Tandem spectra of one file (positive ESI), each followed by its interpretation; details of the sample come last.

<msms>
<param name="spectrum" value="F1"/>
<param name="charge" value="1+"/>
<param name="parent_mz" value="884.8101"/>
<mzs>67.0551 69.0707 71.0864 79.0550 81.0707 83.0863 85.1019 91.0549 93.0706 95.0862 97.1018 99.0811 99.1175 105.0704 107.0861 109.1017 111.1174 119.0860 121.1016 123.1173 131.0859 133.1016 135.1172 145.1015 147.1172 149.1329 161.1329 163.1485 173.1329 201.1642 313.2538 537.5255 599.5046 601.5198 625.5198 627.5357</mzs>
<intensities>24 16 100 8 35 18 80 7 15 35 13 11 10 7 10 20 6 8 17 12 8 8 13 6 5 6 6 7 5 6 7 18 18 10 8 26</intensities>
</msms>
Tentative composition C57H106NO5+. Retention time: 1315 s. Collision energy 27.5.
Peak formulas, by exact mass: m/z 537.5255 C35H69O3+ | m/z 313.2538 C22H33O+ | m/z 201.1642 C15H21+ | m/z 173.1329 C13H17+ | m/z 163.1485 C12H19+ | m/z 161.1329 C12H17+ | m/z 147.1172 C11H15+ | m/z 145.1015 C11H13+ | m/z 133.1016 C10H13+ | m/z 131.0859 C10H11+ | m/z 119.0860 C9H11+ | m/z 111.1174 C8H15+ | m/z 109.1017 C8H13+ | m/z 107.0861 C8H11+ | m/z 105.0704 C8H9+ | m/z 99.1175 C7H15+ | m/z 99.0811 C6H11O+ | m/z 97.1018 C7H13+ | m/z 95.0862 C7H11+ | m/z 93.0706 C7H9+ | m/z 91.0549 C7H7+ | m/z 85.1019 C6H13+ | m/z 83.0863 C6H11+ | m/z 81.0707 C6H9+ | m/z 79.0550 C6H7+ | m/z 71.0864 C5H11+ | m/z 69.0707 C5H9+ | m/z 67.0551 C5H7+

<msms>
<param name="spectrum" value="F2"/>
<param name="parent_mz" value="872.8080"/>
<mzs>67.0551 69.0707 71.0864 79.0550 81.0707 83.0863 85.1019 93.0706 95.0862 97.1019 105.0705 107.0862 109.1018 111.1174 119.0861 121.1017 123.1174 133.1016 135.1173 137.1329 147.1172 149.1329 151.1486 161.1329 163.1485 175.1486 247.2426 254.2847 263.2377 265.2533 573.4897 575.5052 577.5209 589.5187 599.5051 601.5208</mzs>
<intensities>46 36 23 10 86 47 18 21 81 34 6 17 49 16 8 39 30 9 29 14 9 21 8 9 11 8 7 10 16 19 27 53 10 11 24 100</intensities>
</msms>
Tentative composition C56H106NO5+. Another ion of the same compound would help confirm this. The spectrum may be mixed. Retention time: 1324 s. Collision energy 27.5.
Peak formulas, by exact mass: m/z 601.5208 C39H69O4+ | m/z 577.5209 C37H69O4+ | m/z 575.5052 C37H67O4+ | m/z 573.4897 C37H65O4+ | m/z 265.2533 C18H33O+ | m/z 263.2377 C18H31O+ | m/z 254.2847 C17H36N+ | m/z 247.2426 C18H31+ | m/z 175.1486 C13H19+ | m/z 163.1485 C12H19+ | m/z 161.1329 C12H17+ | m/z 151.1486 C11H19+ | m/z 147.1172 C11H15+ | m/z 133.1016 C10H13+ | m/z 119.0861 C9H11+ | m/z 111.1174 C8H15+ | m/z 109.1018 C8H13+ | m/z 107.0862 C8H11+ | m/z 105.0705 C8H9+ | m/z 97.1019 C7H13+ | m/z 95.0862 C7H11+ | m/z 93.0706 C7H9+ | m/z 85.1019 C6H13+ | m/z 83.0863 C6H11+ | m/z 81.0707 C6H9+ | m/z 79.0550 C6H7+ | m/z 71.0864 C5H11+ | m/z 69.0707 C5H9+ | m/z 67.0551 C5H7+

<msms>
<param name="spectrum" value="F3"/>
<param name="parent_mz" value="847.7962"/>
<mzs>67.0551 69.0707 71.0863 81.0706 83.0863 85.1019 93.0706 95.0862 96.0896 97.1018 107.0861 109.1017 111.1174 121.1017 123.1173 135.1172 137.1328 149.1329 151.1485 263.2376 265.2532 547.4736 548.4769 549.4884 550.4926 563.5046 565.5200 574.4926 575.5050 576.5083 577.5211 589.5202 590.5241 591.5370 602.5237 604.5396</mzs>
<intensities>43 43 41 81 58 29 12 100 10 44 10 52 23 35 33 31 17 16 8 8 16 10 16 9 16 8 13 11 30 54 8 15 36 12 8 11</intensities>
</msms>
By mass alone: 151.1485 C11H19+, 111.1174 C8H15+, 109.1017 C8H13+, 107.0861 C8H11+, 97.1018 C7H13+, 95.0862 C7H11+, 93.0706 C7H9+, 85.1019 C6H13+, 83.0863 C6H11+, 81.0706 C6H9+, 71.0863 C5H11+, 69.0707 C5H9+, 67.0551 C5H7+. Formula: undetermined. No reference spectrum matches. Retention time: 1334 s. Collision energy 27.5.

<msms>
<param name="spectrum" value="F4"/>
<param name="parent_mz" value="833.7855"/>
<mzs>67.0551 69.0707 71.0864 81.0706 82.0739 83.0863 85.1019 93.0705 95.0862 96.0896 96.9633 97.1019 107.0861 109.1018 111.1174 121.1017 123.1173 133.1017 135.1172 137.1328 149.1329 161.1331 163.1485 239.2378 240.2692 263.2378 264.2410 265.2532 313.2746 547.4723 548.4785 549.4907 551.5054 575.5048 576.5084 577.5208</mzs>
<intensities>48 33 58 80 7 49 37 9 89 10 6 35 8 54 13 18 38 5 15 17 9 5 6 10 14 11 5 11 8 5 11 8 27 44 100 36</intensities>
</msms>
By mass alone: 161.1331 C12H17+, 133.1017 C10H13+, 111.1174 C8H15+, 109.1018 C8H13+, 107.0861 C8H11+, 97.1019 C7H13+, 95.0862 C7H11+, 93.0705 C7H9+, 85.1019 C6H13+, 83.0863 C6H11+, 81.0706 C6H9+, 71.0864 C5H11+, 69.0707 C5H9+, 67.0551 C5H7+. Formula: undetermined. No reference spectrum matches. Retention time: 1335 s. Collision energy 27.5.

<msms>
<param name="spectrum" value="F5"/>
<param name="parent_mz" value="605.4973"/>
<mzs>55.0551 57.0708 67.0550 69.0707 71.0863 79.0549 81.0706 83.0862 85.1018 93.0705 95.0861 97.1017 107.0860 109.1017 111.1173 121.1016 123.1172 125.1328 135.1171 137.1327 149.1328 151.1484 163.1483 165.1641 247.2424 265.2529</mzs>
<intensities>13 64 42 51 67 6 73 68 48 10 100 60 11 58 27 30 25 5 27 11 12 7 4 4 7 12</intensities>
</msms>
Tentative formulas, best first: C38H69O3S+, score 0.74. The first would be C38H68O3S as [M+H]+. If C38H69O3S+: fragment formulas: 165.1641 C12H21+, 163.1483 C12H19+, 151.1484 C11H19+, 125.1328 C9H17+, 111.1173 C8H15+, 109.1017 C8H13+, 107.0860 C8H11+, 97.1017 C7H13+, 95.0861 C7H11+, 93.0705 C7H9+, 85.1018 C6H13+, 83.0862 C6H11+, 81.0706 C6H9+, 79.0549 C6H7+, 71.0863 C5H11+, 69.0707 C5H9+, 67.0550 C5H7+, 57.0708 C4H9+, 55.0551 C4H7+. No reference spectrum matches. The spectrum may be mixed. Retention time: 1363 s. Collision energy 27.5.

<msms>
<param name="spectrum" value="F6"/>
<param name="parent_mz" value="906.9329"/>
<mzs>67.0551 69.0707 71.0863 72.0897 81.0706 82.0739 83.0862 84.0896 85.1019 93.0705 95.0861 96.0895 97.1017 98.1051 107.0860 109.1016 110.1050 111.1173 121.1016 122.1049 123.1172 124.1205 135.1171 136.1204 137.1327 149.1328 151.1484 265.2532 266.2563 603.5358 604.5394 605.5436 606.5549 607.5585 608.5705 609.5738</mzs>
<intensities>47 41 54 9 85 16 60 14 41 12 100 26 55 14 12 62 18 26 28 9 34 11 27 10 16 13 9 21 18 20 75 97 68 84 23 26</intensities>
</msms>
By mass alone: 111.1173 C8H15+, 109.1016 C8H13+, 107.0860 C8H11+, 97.1017 C7H13+, 95.0861 C7H11+, 93.0705 C7H9+, 85.1019 C6H13+, 83.0862 C6H11+, 81.0706 C6H9+, 71.0863 C5H11+, 69.0707 C5H9+, 67.0551 C5H7+. Formula: undetermined. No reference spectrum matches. The spectrum may be mixed. Retention time: 1377 s. Collision energy 27.5.

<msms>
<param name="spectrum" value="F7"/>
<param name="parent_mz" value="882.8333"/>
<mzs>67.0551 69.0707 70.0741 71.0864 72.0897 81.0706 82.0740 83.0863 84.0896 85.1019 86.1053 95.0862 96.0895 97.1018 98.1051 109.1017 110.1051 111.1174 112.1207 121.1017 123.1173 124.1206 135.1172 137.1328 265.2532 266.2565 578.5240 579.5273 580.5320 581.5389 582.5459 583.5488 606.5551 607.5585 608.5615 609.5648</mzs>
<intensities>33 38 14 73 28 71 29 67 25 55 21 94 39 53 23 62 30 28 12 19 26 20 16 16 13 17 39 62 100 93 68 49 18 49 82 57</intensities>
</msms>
By mass alone: 111.1174 C8H15+, 109.1017 C8H13+, 97.1018 C7H13+, 95.0862 C7H11+, 85.1019 C6H13+, 83.0863 C6H11+, 81.0706 C6H9+, 71.0864 C5H11+, 69.0707 C5H9+, 67.0551 C5H7+. Formula: undetermined. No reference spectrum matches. Retention time: 1395 s. Collision energy 27.5.

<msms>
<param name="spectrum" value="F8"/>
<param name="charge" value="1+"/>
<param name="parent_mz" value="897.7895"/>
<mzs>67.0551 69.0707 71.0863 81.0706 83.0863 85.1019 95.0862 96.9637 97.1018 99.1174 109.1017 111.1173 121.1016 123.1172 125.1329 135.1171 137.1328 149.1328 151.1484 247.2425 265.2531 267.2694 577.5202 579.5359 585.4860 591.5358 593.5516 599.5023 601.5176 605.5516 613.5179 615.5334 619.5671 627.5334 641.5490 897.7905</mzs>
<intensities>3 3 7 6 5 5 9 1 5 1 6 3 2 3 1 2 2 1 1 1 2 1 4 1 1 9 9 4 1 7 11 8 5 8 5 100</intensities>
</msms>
Composition C56H106NaO6+; not identified further. Class: Glycerolipids. Retention time: 1399 s. Collision energy 27.5.
Peak formulas, by exact mass: m/z 897.7905 precursor | m/z 619.5671 C38H76NaO4+ | m/z 605.5516 C37H74NaO4+ | m/z 593.5516 C36H74NaO4+ | m/z 591.5358 C36H72NaO4+ | m/z 579.5359 C35H72NaO4+ | m/z 577.5202 C35H70NaO4+ | m/z 267.2694 C18H35O+ | m/z 247.2425 C18H31+ | m/z 151.1484 C11H19+ | m/z 125.1329 C9H17+ | m/z 111.1173 C8H15+ | m/z 109.1017 C8H13+ | m/z 99.1174 C7H15+ | m/z 97.1018 C7H13+ | m/z 95.0862 C7H11+ | m/z 85.1019 C6H13+ | m/z 83.0863 C6H11+ | m/z 81.0706 C6H9+ | m/z 71.0863 C5H11+ | m/z 69.0707 C5H9+ | m/z 67.0551 C5H7+

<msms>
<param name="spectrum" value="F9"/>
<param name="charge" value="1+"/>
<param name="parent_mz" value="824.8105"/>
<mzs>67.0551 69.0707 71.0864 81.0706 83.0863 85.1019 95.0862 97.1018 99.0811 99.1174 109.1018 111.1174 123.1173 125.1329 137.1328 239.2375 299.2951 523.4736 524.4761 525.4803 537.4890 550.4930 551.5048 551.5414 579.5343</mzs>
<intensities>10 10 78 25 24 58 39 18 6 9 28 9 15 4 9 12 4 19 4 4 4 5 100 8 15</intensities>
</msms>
Tentative composition C52H106NO5+. The spectrum may be mixed. Retention time: 1424 s. Collision energy 27.5.
Peak formulas, by exact mass: m/z 551.5414 C36H71O3+ | m/z 239.2375 C16H31O+ | m/z 125.1329 C9H17+ | m/z 111.1174 C8H15+ | m/z 109.1018 C8H13+ | m/z 99.1174 C7H15+ | m/z 99.0811 C6H11O+ | m/z 97.1018 C7H13+ | m/z 95.0862 C7H11+ | m/z 85.1019 C6H13+ | m/z 83.0863 C6H11+ | m/z 81.0706 C6H9+ | m/z 71.0864 C5H11+ | m/z 69.0707 C5H9+ | m/z 67.0551 C5H7+

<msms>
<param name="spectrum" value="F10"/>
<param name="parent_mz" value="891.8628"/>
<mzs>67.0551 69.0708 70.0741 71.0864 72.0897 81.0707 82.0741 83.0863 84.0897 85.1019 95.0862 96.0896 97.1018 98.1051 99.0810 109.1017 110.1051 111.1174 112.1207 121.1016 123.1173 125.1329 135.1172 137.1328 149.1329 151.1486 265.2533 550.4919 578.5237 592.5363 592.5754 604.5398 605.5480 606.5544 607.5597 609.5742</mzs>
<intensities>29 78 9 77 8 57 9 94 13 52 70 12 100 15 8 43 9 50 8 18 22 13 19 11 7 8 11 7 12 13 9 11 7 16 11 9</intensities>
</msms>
Tentative composition C57H112NO5+. Retention time: 1431 s. Collision energy 27.5.

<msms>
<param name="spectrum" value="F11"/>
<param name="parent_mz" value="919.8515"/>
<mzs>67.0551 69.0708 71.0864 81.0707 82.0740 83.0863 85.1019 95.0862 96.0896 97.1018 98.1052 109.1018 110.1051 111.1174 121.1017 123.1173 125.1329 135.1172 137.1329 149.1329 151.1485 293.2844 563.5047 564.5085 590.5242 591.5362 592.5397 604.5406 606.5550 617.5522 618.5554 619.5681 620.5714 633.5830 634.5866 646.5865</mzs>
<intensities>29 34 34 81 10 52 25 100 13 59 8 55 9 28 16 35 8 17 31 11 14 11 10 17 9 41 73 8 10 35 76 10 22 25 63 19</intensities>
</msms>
Tentative composition C58H112NO6+. Retention time: 1439 s. Collision energy 27.5.

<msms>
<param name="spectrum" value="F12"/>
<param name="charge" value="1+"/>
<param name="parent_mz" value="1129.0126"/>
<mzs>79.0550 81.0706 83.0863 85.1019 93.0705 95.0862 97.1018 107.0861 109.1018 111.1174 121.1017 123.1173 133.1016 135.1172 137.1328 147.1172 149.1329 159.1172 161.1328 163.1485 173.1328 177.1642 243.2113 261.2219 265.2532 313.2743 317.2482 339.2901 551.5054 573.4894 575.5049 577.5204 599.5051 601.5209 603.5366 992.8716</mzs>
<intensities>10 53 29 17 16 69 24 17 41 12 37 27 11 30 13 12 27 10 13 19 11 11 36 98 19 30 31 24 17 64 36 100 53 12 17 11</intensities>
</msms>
By mass alone: 159.1172 C12H15+, 147.1172 C11H15+, 133.1016 C10H13+, 111.1174 C8H15+, 109.1018 C8H13+, 107.0861 C8H11+, 97.1018 C7H13+, 95.0862 C7H11+, 93.0705 C7H9+, 85.1019 C6H13+, 83.0863 C6H11+, 81.0706 C6H9+, 79.0550 C6H7+. Formula: undetermined. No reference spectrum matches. Retention time: 1450 s. Collision energy 27.5.

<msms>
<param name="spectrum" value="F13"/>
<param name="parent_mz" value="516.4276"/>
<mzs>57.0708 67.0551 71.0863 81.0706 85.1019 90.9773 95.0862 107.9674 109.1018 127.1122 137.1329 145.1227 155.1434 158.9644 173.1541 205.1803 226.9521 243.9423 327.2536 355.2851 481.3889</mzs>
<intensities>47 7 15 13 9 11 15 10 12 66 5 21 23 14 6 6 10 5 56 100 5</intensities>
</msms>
Composition C29H58NO6+; not identified further. Retention time: 1467 s. Collision energy 27.5.
Peak formulas, by exact mass: m/z 205.1803 C11H25O3+ | m/z 173.1541 C10H21O2+ | m/z 155.1434 C10H19O+ | m/z 145.1227 C8H17O2+ | m/z 127.1122 C8H15O+ | m/z 109.1018 C8H13+ | m/z 95.0862 C7H11+ | m/z 85.1019 C6H13+ | m/z 81.0706 C6H9+ | m/z 71.0863 C5H11+ | m/z 67.0551 C5H7+ | m/z 57.0708 C4H9+

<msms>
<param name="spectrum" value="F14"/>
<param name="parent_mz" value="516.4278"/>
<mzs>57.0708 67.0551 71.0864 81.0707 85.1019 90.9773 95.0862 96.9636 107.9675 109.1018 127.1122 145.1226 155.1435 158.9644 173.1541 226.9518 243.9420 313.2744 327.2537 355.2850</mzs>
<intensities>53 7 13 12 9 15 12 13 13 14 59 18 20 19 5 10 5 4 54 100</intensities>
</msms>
Composition C29H58NO6+; not identified further. Retention time: 1501 s. Collision energy 27.5.

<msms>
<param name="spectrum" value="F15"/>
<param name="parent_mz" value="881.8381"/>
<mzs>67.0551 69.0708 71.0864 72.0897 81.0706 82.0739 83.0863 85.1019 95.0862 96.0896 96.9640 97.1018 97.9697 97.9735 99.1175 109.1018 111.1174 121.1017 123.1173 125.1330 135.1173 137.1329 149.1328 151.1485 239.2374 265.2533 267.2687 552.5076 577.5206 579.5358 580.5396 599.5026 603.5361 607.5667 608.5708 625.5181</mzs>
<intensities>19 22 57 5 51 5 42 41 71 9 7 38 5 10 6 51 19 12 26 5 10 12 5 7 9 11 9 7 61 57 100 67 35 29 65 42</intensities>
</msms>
Composition C55H110NO6+; not identified further. Class: Glycerolipids. The selected precursor is its M+1 isotope peak. The spectrum may be mixed. Retention time: 1506 s. Collision energy 27.5.

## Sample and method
Organism: Homo sapiens
Instrument: Thermo Q Exactive Orbitrap
Clinical group: healthy
Extract: hexane phase (neutral lipids)
Material: adipose tissue
Sample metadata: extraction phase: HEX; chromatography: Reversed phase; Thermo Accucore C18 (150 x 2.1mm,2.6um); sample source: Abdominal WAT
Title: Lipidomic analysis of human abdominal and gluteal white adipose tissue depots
